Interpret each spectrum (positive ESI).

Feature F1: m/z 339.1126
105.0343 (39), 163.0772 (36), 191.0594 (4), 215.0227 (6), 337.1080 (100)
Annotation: [M+Na]+ of C18H18O5; best candidate, uncertain: Diethylene glycol dibenzoate, O=C(OCCOCCOC(=O)c1ccccc1)c1ccccc1. The selected precursor is its M+2 isotope peak. Estimated probability 0.62. RT 0.7 min.

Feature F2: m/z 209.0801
77.0394 (10, C6H5+), 95.0509 (22, C6H7O+), 105.0343 (100, C7H5O+), 105.0720 (6), 122.0978 (7), 130.0725 (4), 149.0622 (37), 151.0420 (4), 179.0036 (5)
Annotation: C11H13O4+; most likely C11H12O4 as [M+H]+. No structure assigned. This scan alone may not settle the call. Estimated probability 0.83. RT 0.8 min.

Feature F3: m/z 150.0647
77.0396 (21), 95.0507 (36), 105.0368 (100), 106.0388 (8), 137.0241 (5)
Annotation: Composition C9H9O2+; not identified further. The selected precursor is its M+1 isotope peak. RT 1.1 min.

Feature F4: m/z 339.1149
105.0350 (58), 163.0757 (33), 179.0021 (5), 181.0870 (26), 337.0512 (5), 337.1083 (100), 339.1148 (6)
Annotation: [M+Na]+ of C18H18O5; best candidate, uncertain: Diethylene glycol dibenzoate, O=C(OCCOCCOC(=O)c1ccccc1)c1ccccc1. The selected precursor is its M+2 isotope peak. Estimated probability 0.70. RT 1.2 min.

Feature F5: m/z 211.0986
77.0407 (5), 95.0520 (11), 105.0356 (100, C7H5O+ benzoyl), 106.0404 (8), 149.0617 (36, C9H9O2+ from *CCOC(=O)c1ccccc1), 150.0663 (4), 197.0132 (3)
Annotation: Likely 2-(2-Hydroxyethoxy)ethyl benzoate, O=C(OCCOCCO)c1ccccc1 (C11H14O4, [M+H]+). Estimated probability 0.75. RT 1.2 min.
Candidates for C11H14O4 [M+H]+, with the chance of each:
2-(2-Hydroxyethoxy)ethyl benzoate, O=C(OCCOCCO)c1ccccc1 (0.75)
other (0.25)

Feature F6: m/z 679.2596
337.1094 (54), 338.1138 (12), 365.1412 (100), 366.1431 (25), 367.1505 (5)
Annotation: Ranked ion formulas (unconfirmed): C33H43O15+ 0.37; C31H44NaO15+ 0.09. RT 1.2 min.

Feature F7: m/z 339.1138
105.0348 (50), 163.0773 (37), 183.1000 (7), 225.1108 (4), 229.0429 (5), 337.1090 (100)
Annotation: [M+Na]+ of C18H18O5; best candidate, uncertain: Diethylene glycol dibenzoate, O=C(OCCOCCOC(=O)c1ccccc1)c1ccccc1. The selected precursor is its M+2 isotope peak. Estimated probability 0.65. RT 1.4 min.

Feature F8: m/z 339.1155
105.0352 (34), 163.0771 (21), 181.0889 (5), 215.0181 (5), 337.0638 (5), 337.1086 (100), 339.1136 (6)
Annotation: [M+Na]+ of C18H18O5; best candidate, uncertain: Diethylene glycol dibenzoate, O=C(OCCOCCOC(=O)c1ccccc1)c1ccccc1. The selected precursor is its M+2 isotope peak. Estimated probability 0.58. RT 1.4 min.

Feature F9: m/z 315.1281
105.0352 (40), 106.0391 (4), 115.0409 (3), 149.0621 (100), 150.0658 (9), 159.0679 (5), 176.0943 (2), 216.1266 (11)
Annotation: Ranked ion formulas (unconfirmed): C16H19N4OS+ 0.43. RT 1.6 min.

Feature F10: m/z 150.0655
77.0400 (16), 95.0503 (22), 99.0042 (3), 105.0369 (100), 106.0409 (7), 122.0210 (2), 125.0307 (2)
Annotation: Tentative composition C7H8N3O+. This scan alone may not settle the call. Much of the strong signal is not assigned to this ion. RT 1.6 min.

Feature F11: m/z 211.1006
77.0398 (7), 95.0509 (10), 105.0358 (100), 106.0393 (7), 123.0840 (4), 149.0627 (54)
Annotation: Low-mass fragments fit 95.0509 C6H7O+. Ranked ion formulas (unconfirmed): C8H19O4S+ 0.26. RT 1.7 min.

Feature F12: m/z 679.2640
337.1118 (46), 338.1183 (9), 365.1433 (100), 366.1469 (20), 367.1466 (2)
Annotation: Ranked ion formulas (unconfirmed): C33H43O15+ 0.27. RT 1.8 min.

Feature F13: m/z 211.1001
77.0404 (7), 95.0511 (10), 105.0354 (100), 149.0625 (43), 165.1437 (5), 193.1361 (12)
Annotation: Ranked ion formulas (unconfirmed): C8H19O4S+ 0.63. Top candidate: [M+H]+ of C8H18O4S. Assuming C8H19O4S+: fragments: 149.0625 C6H13O2S+, 95.0511 C6H7O+. RT 1.8 min.

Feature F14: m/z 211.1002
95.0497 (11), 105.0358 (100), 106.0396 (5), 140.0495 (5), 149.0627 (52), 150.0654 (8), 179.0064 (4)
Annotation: Ranked ion formulas (unconfirmed): C8H19O4S+ 0.28. RT 2.0 min.

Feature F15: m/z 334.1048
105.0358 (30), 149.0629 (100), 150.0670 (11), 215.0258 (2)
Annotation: Ranked ion formulas (unconfirmed): C16H20N3OS2+ 0.51. Top candidate: [M+H]+ of C16H19N3OS2. RT 2.1 min.

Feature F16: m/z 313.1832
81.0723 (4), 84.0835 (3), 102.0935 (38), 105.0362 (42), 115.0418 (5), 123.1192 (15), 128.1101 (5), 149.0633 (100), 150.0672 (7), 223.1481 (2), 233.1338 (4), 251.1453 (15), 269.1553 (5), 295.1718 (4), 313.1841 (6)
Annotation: Tentative composition C20H25O3+. The call may need more than this one scan. Much of the strong signal is not assigned to this ion. RT 2.3 min.

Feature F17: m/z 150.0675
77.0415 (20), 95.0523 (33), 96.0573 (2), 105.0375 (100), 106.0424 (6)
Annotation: C7H8N3O+; most likely C7H7N3O as [M+H]+. No structure assigned. Much of the strong signal is not assigned to this ion. RT 2.7 min.

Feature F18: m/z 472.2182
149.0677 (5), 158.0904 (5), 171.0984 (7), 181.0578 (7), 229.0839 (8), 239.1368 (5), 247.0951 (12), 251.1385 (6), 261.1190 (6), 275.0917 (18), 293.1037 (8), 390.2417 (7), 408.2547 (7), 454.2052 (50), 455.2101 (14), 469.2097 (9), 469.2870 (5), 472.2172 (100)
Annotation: Mass differences fit H2O to 454.2052. RT 3.2 min.

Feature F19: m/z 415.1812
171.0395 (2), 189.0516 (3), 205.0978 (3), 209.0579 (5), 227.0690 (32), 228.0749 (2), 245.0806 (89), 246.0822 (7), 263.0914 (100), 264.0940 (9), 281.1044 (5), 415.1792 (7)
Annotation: Ranked ion formulas (unconfirmed): C21H27N4O3S+ 0.12. RT 3.6 min.

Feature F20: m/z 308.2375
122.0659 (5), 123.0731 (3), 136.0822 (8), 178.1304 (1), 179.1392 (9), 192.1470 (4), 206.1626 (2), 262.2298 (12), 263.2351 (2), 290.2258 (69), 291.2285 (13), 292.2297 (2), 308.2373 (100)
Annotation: Mass differences fit H2O to 290.2258, CH2O2 to 262.2298. RT 4.2 min.

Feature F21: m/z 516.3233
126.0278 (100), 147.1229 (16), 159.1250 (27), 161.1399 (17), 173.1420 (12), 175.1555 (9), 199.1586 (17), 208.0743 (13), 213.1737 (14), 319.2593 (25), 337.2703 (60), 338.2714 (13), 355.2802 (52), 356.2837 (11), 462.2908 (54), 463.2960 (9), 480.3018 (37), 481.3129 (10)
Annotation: Mass differences fit 2 H2O to 480.3018, 3 H2O to 462.2908. Low-mass fragments fit 161.1399 C6H17N4O+. RT 4.3 min.

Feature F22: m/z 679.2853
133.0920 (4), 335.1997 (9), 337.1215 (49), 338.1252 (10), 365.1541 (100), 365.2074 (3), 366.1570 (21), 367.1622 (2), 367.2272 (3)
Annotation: Ranked ion formulas (unconfirmed): C34H44N2NaO11+ 0.09. RT 4.3 min.

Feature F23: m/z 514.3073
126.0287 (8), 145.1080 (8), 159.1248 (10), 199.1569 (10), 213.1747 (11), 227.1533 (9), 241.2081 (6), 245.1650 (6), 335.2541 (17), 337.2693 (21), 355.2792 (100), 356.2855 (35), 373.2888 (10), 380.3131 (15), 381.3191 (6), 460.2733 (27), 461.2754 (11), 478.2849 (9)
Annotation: Mass differences fit 3 H2O to 460.2733, C2H8NO4P to 373.2888. RT 4.4 min.

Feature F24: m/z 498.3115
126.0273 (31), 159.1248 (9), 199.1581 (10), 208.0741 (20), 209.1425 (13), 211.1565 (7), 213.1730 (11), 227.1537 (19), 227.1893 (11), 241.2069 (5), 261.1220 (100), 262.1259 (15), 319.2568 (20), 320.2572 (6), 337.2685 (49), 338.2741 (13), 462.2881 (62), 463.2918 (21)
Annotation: Mass differences fit 2 H2O to 462.2881. RT 4.4 min.

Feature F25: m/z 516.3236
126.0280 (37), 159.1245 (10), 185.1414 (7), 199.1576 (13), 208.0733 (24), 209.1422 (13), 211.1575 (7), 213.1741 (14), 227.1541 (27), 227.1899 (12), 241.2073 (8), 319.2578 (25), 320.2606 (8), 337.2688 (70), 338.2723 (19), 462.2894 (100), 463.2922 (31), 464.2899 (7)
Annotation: Mass differences fit 3 H2O to 462.2894. RT 4.5 min.

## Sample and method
Organism: Homo sapiens
Instrument: maXis
Preparation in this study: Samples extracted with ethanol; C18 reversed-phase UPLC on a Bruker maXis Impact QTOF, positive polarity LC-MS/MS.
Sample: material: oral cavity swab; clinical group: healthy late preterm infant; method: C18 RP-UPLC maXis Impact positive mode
